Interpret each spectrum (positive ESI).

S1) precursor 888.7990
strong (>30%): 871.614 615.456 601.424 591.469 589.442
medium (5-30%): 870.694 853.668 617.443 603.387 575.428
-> Tentative composition C56H106NO6+. This scan alone may not settle the call. Much of the strong signal is not assigned to this ion. Elutes at 1442 s.

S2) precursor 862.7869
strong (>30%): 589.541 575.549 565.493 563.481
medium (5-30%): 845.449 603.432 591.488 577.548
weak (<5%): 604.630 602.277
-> Tentative composition C54H104NO6+. This scan alone may not settle the call. Elutes at 1445 s.

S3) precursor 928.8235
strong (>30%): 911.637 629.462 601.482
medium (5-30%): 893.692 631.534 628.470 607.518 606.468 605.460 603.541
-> Tentative composition C59H108NO6+. The selected precursor is its M+2 isotope peak. Elutes at 1446 s.

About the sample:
Species: Mus musculus
Mass spectrometer: LTQ-FT Thermo Scientific
Genotype: wild type
Treatment: fasted, normal chow diet
Method: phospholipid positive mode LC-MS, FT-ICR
Material: hepatocyte lipid droplets
Dataset: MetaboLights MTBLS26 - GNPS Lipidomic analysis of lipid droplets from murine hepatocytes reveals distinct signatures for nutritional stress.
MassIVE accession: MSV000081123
